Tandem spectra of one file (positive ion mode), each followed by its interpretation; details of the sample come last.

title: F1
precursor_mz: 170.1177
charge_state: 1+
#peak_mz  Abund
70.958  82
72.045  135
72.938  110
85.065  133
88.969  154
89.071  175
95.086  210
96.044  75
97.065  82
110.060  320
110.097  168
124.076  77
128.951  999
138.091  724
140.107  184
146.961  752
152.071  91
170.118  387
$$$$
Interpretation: C9H16NO2+; most likely C9H15NO2 as [M+H]+. No structure assigned. Retention 134 s.

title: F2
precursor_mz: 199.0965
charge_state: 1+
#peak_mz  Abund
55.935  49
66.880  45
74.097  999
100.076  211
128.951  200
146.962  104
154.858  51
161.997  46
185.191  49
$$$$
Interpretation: Best ion formula, uncertain: C10H15O4+. This spectrum alone may not be enough to confirm it. Some main peaks are unassigned, so the spectrum may be mixed. Retention 134 s.

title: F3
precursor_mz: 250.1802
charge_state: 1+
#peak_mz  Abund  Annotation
58.066  54  C3H8N+
91.054  939  C7H7+
158.118  388  C8H16NO2+
208.946  51
226.926  61
232.928  129
250.180  999  C15H24NO2+ (precursor)
$$$$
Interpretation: C15H24NO2+; most likely C15H24NO2 as [M]+. No structure assigned. Likely class: Benzene and substituted derivatives. Retention 134 s.
Possible structures for C15H24NO2 [M]+ (probability): C[N+](C)(CCCCCC(=O)O)Cc1ccccc1 (in silico) 0.23; none of these 0.77

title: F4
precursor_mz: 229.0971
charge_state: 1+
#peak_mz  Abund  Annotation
68.915  57
70.066  58  C4H8N+
183.092  959  C12H11N2+
202.191  54
229.098  999  C13H13N2O2+ (precursor)
$$$$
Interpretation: C13H13N2O2+; most likely C13H12N2O2 as [M+H]+. No structure assigned. Retention 136 s.

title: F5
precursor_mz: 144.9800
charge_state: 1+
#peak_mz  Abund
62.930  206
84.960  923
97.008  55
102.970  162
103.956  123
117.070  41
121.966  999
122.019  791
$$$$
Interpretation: Reads as inorganic or metal-containing ion. Retention 136 s.

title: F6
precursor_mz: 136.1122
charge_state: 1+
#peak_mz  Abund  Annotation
67.055  30  C5H7+
70.942  53
71.049  18
76.933  47
79.055  47  C6H7+
81.070  155  C6H9+
91.054  205  C7H7+
95.049  28
107.086  30  C8H11+
109.065  213
111.969  38
117.960  29
119.049  45
121.089  23  C8H11N+•
136.112  999  C9H14N+ (precursor)
$$$$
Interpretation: Ion formula C9H14N+; adduct and structure open. Retention 138 s.

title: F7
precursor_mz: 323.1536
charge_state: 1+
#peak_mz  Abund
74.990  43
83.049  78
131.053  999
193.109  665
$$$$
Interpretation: Formula candidates: C15H23N4O2S+ (score 0.68, explains 79%). Top candidate: [M+H]+ of C15H22N4O2S. Assuming C15H23N4O2S+: fragment formulas: 193.109 C9H13N4O+, 131.053 C6H11OS+, 83.049 C5H7O+, 74.990 C2H3OS+. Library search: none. Retention 140 s.

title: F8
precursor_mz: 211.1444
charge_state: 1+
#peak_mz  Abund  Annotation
55.050  53
69.070  83  C5H9+
92.981  60
128.951  68
134.966  57
146.962  71
151.123  131  C9H15N2+
185.126  54
193.134  423  C11H17N2O+
211.145  999  C11H19N2O2+ (precursor)
$$$$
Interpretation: C11H19N2O2+; most likely C11H18N2O2 as [M+H]+. No structure assigned. This scan alone may not settle the call. Retention 140 s.

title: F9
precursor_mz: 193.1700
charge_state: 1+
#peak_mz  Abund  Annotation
58.066  179  C3H8N+
71.086  136  C5H11+
111.968  84
123.092  999  C7H11N2+
133.065  50
133.102  55  C10H13+
135.044  554
146.060  99
147.064  174
193.170  895  C12H21N2+ (precursor)
$$$$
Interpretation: Best ion formula, uncertain: C12H21N2+. Retention 142 s.

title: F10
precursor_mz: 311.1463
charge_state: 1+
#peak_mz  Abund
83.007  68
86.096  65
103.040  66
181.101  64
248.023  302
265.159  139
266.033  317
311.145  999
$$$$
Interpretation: Small ions: 103.040 C4H7O3+, 86.096 C5H12N+. Often a marker: 86.096 (leucine or isoleucine immonium); isomers are possible. Formula: undetermined. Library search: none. Retention 142 s.

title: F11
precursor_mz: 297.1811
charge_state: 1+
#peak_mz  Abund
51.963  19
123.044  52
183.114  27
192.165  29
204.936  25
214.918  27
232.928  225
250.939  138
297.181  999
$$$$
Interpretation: Reads as inorganic or metal-containing ion. This scan alone may not settle the call. Retention 144 s.

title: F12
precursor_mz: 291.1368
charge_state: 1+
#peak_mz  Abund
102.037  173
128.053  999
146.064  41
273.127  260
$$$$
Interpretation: Precursor loses H2O to 273.127. Formula candidates: C12H23N2O4S+ (score 0.81, explains 87%). Top candidate: [M+H]+ of C12H22N2O4S. Assuming C12H23N2O4S+: main product ions: 273.127 C12H21N2O3S+, 146.064 C6H12NOS+, 128.053 C6H10NS+, 102.037 C4H8NS+. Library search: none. Retention 144 s.

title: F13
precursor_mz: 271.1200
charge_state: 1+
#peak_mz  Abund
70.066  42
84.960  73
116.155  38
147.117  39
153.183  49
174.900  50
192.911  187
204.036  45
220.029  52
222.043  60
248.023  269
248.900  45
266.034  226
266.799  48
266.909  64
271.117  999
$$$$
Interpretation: Small ions: 147.117 C11H15+, 70.066 C4H8N+. Often a marker: 70.066 (proline immonium); isomers are possible. Formula: undetermined. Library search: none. Retention 145 s.

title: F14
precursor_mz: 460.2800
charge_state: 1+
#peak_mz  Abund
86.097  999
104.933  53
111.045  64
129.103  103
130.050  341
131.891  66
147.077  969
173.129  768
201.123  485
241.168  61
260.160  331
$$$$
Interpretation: Formula candidates: C25H38N3O5+ (score 0.59, explains 88%). Top candidate: [M+H]+ of C25H37N3O5. Assuming C25H38N3O5+: main product ions: 260.160 C11H22N3O4+, 201.123 C9H17N2O3+, 173.129 C8H17N2O2+, 147.077 C5H11N2O3+, 130.050 C5H8NO3+, 129.103 C6H13N2O+, 111.045 C6H7O2+, 86.097 C5H12N+. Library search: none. Retention 145 s.

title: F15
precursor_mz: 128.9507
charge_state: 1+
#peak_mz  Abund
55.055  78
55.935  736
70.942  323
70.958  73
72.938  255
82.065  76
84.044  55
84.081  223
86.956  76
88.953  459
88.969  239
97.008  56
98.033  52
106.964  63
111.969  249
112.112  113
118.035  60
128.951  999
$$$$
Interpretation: Reads as inorganic or metal-containing ion. Retention 146 s.

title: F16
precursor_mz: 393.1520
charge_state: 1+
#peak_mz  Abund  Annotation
204.088  43
216.088  999  C10H10N5O+
230.105  54  C11H12N5O+
240.088  292  C12H10N5O+
246.098  43
268.082  42
300.109  865  C14H14N5O3+
301.112  57
375.143  93  C16H19N6O5+
393.151  120  C16H21N6O6+ (precursor)
$$$$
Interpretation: Tentatively COC(=O)NC(C(=O)OC)C(O)Cc1c(C)nc2n(C)c3nc[nH]c3c(=O)n12 (C16H20N6O6, [M+H]+). Retention 147 s.
Possible structures for C16H20N6O6 [M+H]+ (probability): COC(=O)NC(C(=O)OC)C(O)Cc1c(C)nc2n(C)c3nc[nH]c3c(=O)n12 0.67; COC(=O)NC(CC(O)c1c(C)nc2n(C)c3nc[nH]c3c(=O)n12)C(=O)OC (in silico) 0.03; none of these 0.30

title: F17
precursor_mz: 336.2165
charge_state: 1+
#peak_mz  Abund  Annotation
58.066  133  C3H8N+
91.054  660  C7H7+
244.155  275  C12H22NO4+
336.217  999  C19H30NO4+ (precursor)
$$$$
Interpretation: Best ion formula, uncertain: C19H30NO4+. Retention 149 s.

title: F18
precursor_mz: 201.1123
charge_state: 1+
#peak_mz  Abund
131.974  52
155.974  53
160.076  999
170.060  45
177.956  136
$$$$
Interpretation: Best ion formula, uncertain: C10H17O4+. Another ion of the same compound would help confirm this. Some main peaks are unassigned, so the spectrum may be mixed. Retention 149 s.

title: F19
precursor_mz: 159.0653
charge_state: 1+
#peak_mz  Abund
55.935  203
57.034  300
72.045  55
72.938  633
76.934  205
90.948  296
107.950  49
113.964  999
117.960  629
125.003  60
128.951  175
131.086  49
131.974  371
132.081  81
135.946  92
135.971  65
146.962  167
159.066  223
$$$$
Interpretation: Best ion formula, uncertain: C7H11O4+. This scan alone may not settle the call. Some main peaks are unassigned, so the spectrum may be mixed. Retention 149 s.

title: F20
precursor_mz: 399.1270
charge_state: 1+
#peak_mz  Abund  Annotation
70.906  49
148.076  85  C9H10NO+
166.087  303  C9H12NO2+
194.081  120  C10H12NO3+
399.128  999  C17H20N4NaO6+ (precursor)
$$$$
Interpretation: Tentatively Riboflavin, Cc1cc2nc3c(=O)[nH]c(=O)nc-3n(CC(O)C(O)C(O)CO)c2cc1C (C17H20N4O6, [M+Na]+). Likely class: Pteridines and derivatives. Another ion of the same compound would help confirm this. Retention 150 s.

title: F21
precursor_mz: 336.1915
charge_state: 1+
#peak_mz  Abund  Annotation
68.054  45
72.081  900  C4H10N+
86.097  70  C5H12N+
91.054  71  C7H7+
94.121  52
120.081  235  C8H10N+
143.118  999  C7H15N2O+
166.087  338  C9H12NO2+
171.113  427  C8H15N2O2+
244.156  87  C12H22NO4+
312.998  57
329.257  56
$$$$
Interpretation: [M+H]+ of C17H25N3O4; a weak lead is Ala-Val-Phe, CC(N)C(=O)NC(C(=O)NC(Cc1ccccc1)C(=O)O)C(C)C or something close to it. Retention 152 s.
Possible structures for C17H25N3O4 [M+H]+ (probability): Ala-Val-Phe, CC(N)C(=O)NC(C(=O)NC(Cc1ccccc1)C(=O)O)C(C)C 0.25; Val-Ala-Phe, CC(NC(=O)C(N)C(C)C)C(=O)NC(Cc1ccccc1)C(=O)O 0.07; none of these 0.68

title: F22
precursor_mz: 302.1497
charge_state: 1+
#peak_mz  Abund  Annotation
70.066  311  C4H8N+
86.097  105  C5H12N+
113.121  75
114.055  160  C5H8NO2+
130.065  76  C9H8N+
132.081  112  C9H10N+
143.118  89  C7H15N2O+
144.081  143  C10H10N+
159.092  999  C10H11N2+
170.061  269  C11H8NO+
266.156  74
285.124  397  C16H17N2O3+
302.149  80  C16H20N3O3+ (precursor)
$$$$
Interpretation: [M+H]+ of C16H19N3O3; probably trp-pro, NC(Cc1c[nH]c2ccccc12)C(=O)N1CCCC1C(=O)O or a near isomer. Retention 152 s.
Possible structures for C16H19N3O3 [M+H]+ (probability): trp-pro, NC(Cc1c[nH]c2ccccc12)C(=O)N1CCCC1C(=O)O 0.80; none of these 0.20

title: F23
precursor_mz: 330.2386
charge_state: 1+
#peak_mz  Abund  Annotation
72.081  999  C4H10N+
171.149  715  C9H19N2O+
199.144  261  C10H19N2O2+
231.170  53  C11H23N2O3+
$$$$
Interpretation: C16H32N3O4+; most likely C16H31N3O4 as [M+H]+. No structure assigned. Retention 152 s.
Possible structures for C16H31N3O4 [M+H]+ (probability): Val-Val-Leu, CC(C)CC(NC(=O)C(NC(=O)C(N)C(C)C)C(C)C)C(=O)O 0.29; Val-Val-Ile, CCC(C)C(NC(=O)C(NC(=O)C(N)C(C)C)C(C)C)C(=O)O 0.18; none of these 0.53

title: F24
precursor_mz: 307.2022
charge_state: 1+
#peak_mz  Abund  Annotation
122.097  372  C8H12N+
126.092  110  C7H12NO+
164.108  95  C10H14NO+
182.118  999  C10H16NO2+
247.181  159  C15H23N2O+
307.201  73  C17H27N2O3+ (precursor)
$$$$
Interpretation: Best ion formula, uncertain: C17H27N2O3+. Retention 153 s.

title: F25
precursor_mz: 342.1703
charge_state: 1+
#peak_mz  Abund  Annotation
58.066  667  C3H8N+
70.066  39  C4H8N+
86.097  188  C5H12N+
116.071  205  C5H10NO2+
164.028  35
199.181  56
237.092  54  C16H13O2+
265.087  387  C17H13O3+
266.091  40
282.089  119  C17H14O4+•
297.112  584  C18H17O4+
342.171  999  C20H24NO4+ (precursor)
$$$$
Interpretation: Ion formula C20H24NO4+; adduct and structure open. Likely class: Aporphines. Retention 155 s.
Possible structures for C20H23NO4 [M+H]+ (probability): Magnoflorine, COc1cc2c3c(c1[O-])-c1c(ccc(OC)c1O)CC3[N+](C)(C)CC2 0.30; none of these 0.70

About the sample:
Species: Rattus norvegicus
Mass spectrometer: Q Exactive
Preparation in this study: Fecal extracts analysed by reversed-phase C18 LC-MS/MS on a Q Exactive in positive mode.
Setting: normal light-dark cycle
Material: feces
Treatment: prebiotic diet
Title: ONR Primary - Rat - fecal
Tags: ONR, Stool, metabolomics, sleep, GNPS
